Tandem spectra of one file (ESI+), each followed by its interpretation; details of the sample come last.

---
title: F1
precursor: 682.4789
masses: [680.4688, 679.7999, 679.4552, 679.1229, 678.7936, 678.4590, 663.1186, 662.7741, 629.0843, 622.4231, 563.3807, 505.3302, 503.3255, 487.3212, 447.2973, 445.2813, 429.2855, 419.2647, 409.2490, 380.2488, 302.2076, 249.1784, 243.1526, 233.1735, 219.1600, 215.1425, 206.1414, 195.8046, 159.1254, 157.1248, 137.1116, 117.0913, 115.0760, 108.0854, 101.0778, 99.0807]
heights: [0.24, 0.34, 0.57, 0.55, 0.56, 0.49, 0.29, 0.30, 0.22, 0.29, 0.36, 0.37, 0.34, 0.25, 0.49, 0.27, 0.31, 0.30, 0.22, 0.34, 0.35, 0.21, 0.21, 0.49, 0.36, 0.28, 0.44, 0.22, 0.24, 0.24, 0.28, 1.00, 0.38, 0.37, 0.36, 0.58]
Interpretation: Fragments with one fitting formula: 117.0913 C6H13O2+, 99.0807 C6H11O+. Formula: undetermined. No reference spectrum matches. Eluted at 9.3 min.

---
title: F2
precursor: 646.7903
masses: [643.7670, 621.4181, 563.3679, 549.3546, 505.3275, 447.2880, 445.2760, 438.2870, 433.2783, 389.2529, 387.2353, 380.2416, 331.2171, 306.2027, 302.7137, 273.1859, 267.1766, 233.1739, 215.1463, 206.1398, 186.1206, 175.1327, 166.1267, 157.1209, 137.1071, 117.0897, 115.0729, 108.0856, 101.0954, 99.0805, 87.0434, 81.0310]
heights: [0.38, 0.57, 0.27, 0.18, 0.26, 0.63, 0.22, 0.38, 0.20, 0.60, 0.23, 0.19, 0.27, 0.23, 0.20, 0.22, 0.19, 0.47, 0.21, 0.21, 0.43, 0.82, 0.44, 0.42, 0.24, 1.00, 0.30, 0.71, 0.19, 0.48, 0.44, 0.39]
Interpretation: Fragments with one fitting formula: 137.1071 C8H13N2+, 99.0805 C6H11O+, 87.0434 C4H7O2+. Formula: undetermined. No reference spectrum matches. Eluted at 9.4 min.

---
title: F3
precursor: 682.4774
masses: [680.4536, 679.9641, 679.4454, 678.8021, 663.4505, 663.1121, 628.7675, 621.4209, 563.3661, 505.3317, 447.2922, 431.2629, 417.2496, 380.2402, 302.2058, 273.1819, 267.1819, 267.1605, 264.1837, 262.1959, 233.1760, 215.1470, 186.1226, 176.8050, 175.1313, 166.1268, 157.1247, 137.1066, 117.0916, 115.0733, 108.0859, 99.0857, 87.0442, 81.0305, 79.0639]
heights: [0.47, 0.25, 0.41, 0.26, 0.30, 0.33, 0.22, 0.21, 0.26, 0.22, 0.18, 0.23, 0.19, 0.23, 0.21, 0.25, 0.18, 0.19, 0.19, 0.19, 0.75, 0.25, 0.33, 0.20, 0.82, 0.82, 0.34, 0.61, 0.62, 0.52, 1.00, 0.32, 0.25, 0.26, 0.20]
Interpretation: Fragments with one fitting formula: 137.1066 C8H13N2+, 117.0916 C6H13O2+, 87.0442 C4H7O2+. Formula: undetermined. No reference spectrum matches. Eluted at 9.4 min.

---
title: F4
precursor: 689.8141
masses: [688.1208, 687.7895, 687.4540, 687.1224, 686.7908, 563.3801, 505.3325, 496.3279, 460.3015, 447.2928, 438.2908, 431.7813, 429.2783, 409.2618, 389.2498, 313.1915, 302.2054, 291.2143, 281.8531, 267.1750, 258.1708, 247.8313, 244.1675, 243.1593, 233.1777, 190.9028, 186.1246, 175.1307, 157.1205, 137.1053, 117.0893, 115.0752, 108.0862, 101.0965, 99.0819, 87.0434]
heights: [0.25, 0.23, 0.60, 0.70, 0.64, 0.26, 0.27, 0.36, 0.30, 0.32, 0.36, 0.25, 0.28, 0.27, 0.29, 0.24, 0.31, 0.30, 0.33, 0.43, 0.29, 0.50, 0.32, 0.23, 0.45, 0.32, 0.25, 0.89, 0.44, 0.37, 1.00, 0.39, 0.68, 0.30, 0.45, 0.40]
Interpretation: Fragments with one fitting formula: 115.0752 C6H11O2+, 101.0965 C6H13O+, 87.0434 C4H7O2+. Formula: undetermined. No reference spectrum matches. Eluted at 9.4 min.

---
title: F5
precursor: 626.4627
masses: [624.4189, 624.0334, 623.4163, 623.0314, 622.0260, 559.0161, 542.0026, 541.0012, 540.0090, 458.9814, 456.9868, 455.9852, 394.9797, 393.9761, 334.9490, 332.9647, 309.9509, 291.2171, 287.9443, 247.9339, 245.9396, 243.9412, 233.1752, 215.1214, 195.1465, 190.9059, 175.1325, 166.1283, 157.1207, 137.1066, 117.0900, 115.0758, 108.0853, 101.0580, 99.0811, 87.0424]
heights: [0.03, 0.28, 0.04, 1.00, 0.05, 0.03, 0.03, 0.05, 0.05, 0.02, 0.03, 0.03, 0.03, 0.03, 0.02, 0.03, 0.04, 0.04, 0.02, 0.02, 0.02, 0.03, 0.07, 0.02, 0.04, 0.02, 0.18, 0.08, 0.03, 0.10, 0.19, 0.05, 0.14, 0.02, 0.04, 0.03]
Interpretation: Fragments with one fitting formula: 137.1066 C8H13N2+, 115.0758 C6H11O2+. Formula: undetermined. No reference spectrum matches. Eluted at 9.4 min.

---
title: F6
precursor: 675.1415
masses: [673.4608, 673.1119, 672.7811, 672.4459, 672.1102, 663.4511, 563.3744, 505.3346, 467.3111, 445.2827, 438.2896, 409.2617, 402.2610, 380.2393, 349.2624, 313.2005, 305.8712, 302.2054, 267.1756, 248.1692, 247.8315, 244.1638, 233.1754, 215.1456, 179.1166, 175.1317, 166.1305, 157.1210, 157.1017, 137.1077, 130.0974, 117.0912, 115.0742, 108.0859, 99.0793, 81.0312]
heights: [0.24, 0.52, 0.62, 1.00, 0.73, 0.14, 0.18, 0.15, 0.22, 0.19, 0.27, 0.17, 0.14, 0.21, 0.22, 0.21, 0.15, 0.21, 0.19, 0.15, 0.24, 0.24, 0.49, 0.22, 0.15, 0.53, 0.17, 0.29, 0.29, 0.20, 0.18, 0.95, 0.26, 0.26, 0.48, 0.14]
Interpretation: Fragments with one fitting formula: 137.1077 C8H13N2+, 130.0974 C5H12N3O+, 117.0912 C6H13O2+. Formula: undetermined. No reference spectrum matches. Eluted at 9.4 min.

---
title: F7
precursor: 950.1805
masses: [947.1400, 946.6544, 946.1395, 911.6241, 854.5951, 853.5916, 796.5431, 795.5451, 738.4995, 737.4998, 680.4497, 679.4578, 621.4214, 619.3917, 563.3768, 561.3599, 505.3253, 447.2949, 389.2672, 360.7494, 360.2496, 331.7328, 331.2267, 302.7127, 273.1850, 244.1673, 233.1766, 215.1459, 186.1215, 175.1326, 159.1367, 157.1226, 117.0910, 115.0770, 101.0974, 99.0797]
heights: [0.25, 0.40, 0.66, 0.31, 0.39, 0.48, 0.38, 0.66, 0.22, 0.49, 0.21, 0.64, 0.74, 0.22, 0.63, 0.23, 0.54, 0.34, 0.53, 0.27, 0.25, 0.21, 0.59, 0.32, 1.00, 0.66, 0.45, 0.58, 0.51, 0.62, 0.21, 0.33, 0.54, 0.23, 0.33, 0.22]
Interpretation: Fragments with one fitting formula: 157.1226 C9H17O2+, 117.0910 C6H13O2+. Formula: undetermined. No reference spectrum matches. Eluted at 9.4 min.

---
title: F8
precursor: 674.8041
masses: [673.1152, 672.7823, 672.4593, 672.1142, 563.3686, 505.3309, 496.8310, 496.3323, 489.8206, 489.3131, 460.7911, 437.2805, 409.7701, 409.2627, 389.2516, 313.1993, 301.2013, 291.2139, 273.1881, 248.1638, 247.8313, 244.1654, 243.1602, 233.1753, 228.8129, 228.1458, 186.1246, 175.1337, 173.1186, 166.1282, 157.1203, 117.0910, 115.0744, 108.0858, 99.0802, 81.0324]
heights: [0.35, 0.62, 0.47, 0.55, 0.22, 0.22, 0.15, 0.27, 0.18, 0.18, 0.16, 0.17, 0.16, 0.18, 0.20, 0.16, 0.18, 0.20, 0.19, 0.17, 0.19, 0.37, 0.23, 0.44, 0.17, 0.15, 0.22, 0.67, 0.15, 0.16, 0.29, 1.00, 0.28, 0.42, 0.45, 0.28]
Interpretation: Fragments with one fitting formula: 117.0910 C6H13O2+, 99.0802 C6H11O+. Formula: undetermined. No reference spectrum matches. Eluted at 9.4 min.
